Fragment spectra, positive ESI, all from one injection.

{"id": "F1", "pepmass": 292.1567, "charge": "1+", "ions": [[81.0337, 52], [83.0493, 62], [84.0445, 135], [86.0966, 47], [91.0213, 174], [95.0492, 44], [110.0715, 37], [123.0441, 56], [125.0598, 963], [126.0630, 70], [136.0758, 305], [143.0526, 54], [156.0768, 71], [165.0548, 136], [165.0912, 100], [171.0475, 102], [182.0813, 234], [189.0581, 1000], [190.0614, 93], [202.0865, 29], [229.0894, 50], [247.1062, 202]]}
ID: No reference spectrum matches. Ranked ion formulas (unconfirmed): C13H26NO4S+ (68% of fragment height). Low-mass fragments fit 84.0445 C4H6NO+. It comes off at 1.1 min.

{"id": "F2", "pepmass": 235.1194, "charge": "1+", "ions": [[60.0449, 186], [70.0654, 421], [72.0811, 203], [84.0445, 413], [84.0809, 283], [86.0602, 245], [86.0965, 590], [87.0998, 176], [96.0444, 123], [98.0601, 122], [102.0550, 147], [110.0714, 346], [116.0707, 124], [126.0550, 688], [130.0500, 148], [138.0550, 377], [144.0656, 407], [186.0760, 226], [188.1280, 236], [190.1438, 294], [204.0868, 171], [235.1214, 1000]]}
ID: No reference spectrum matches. Formula: undetermined. Low-mass fragments fit 116.0707 C5H10NO2+, 102.0550 C4H8NO2+, 86.0965 C5H12N+, 86.0602 C4H8NO+, 84.0809 C5H10N+, 84.0445 C4H6NO+, 72.0811 C4H10N+, 70.0654 C4H8N+, 60.0449 C2H6NO+. It comes off at 0.4 min.

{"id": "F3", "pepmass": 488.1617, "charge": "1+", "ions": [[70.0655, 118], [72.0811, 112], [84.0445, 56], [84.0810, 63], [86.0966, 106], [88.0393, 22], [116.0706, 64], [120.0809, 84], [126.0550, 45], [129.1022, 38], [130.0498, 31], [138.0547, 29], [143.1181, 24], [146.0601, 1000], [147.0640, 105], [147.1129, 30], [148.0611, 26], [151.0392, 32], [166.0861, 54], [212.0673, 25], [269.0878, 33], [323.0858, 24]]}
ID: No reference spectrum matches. Formula: undetermined. Low-mass fragments fit 120.0809 C8H10N+, 116.0706 C5H10NO2+, 86.0966 C5H12N+, 84.0810 C5H10N+, 84.0445 C4H6NO+, 72.0811 C4H10N+, 70.0655 C4H8N+. It comes off at 0.5 min.

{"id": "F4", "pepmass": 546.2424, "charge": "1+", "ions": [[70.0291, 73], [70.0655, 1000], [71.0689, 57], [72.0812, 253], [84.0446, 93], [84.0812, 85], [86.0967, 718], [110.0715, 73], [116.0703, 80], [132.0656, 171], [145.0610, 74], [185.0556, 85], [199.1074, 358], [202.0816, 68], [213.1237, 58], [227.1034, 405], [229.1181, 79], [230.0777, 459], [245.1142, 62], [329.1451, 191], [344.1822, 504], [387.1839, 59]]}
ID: Ion formula probably C22H36N5O11+. This spectrum alone may not be enough to confirm it. (p = 0.71). It comes off at 1.3 min.
Chance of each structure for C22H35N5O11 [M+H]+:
- CC(C)C(NC(=O)C(N)CC(=O)O)C(=O)N1CCCC1C(=O)NC(CO)C(=O)NC(CCC(=O)O)C(=O)O (in silico), p=0.14
- something else, p=0.86
Peak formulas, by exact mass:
- 70.0291 = C3H4NO+
- 70.0655 = C4H8N+
- 72.0812 = C4H10N+
- 84.0446 = C4H6NO+
- 84.0812 = C5H10N+
- 86.0967 = C5H12N+
- 110.0715 = C5H8N3+
- 116.0703 = C5H10NO2+
- 132.0656 = C5H10NO3+
- 145.0610 = C5H9N2O3+
- 185.0556 = C7H9N2O4+
- 199.1074 = C9H15N2O3+
- 202.0816 = C7H12N3O4+
- 213.1237 = C10H17N2O3+
- 227.1034 = C10H15N2O4+
- 229.1181 = C10H17N2O4+
- 230.0777 = C8H12N3O5+
- 245.1142 = C10H17N2O5+
- 344.1822 = C15H26N3O6+

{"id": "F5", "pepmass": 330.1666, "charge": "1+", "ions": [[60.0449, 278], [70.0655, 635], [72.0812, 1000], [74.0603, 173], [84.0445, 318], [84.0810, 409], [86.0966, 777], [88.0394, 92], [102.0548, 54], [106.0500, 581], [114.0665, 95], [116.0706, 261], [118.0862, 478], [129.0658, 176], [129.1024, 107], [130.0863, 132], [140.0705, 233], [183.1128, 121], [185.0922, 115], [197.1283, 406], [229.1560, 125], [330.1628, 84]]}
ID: Ion formula probably C14H24N3O6+. (p = 0.78). It comes off at 1.2 min.
Peak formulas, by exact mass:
- 60.0449 = C2H6NO+
- 70.0655 = C4H8N+
- 72.0812 = C4H10N+
- 74.0603 = C3H8NO+
- 84.0445 = C4H6NO+
- 84.0810 = C5H10N+
- 86.0966 = C5H12N+
- 88.0394 = C3H6NO2+
- 102.0548 = C4H8NO2+
- 106.0500 = C3H8NO3+
- 114.0665 = C4H8N3O+
- 116.0706 = C5H10NO2+
- 118.0862 = C5H12NO2+
- 129.0658 = C5H9N2O2+
- 129.1024 = C6H13N2O+
- 130.0863 = C6H12NO2+
- 140.0705 = C7H10NO2+
- 183.1128 = C9H15N2O2+
- 185.0922 = C8H13N2O3+
- 197.1283 = C10H17N2O2+
- 229.1560 = C11H21N2O3+
- 330.1628 = precursor

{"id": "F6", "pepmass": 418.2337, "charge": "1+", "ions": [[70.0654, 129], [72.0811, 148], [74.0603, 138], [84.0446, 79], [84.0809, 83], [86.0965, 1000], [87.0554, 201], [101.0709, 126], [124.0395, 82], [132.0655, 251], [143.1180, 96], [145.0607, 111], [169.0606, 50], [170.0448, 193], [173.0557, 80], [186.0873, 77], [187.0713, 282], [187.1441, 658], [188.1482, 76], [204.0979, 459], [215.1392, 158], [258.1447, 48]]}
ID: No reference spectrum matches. Ranked ion formulas (unconfirmed): C22H32N3O5+ (97% of fragment height). Low-mass fragments fit 173.0557 C6H9N2O4+, 169.0606 C7H9N2O3+, 145.0607 C5H9N2O3+, 132.0655 C5H10NO3+, 101.0709 C4H9N2O+, 87.0554 C3H7N2O+, 86.0965 C5H12N+, 84.0809 C5H10N+, 84.0446 C4H6NO+, 74.0603 C3H8NO+, 72.0811 C4H10N+, 70.0654 C4H8N+. It comes off at 0.7 min.

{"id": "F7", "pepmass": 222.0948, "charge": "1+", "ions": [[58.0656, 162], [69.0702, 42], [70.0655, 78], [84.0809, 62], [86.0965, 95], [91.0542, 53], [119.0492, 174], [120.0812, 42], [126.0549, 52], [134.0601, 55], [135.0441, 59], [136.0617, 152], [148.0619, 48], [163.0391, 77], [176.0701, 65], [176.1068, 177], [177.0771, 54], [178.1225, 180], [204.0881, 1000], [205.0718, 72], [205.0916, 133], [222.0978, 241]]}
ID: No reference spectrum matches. Formula: undetermined. Low-mass fragments fit 91.0542 C7H7+, 84.0809 C5H10N+, 70.0655 C4H8N+, 58.0656 C3H8N+. It comes off at 0.7 min.

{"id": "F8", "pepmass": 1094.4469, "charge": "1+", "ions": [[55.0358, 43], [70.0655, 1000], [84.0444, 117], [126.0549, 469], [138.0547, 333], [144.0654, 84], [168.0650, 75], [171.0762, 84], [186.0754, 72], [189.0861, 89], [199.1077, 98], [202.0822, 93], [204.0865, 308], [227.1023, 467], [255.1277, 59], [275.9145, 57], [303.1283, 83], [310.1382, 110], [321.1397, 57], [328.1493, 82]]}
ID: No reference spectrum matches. Formula: undetermined. Low-mass fragments fit 171.0762 C7H11N2O3+, 144.0654 C6H10NO3+, 84.0444 C4H6NO+, 70.0655 C4H8N+. It comes off at 0.8 min.

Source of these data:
Source: Mus musculus
Acquired on: Q Exactive
Preparation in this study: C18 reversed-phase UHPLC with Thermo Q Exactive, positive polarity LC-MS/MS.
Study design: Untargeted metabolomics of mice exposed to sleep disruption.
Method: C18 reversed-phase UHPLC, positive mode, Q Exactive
Treatment: sleep disruption (group not specified)
Strain: C57BL/6N
Project: ONR MouseStudy
Repository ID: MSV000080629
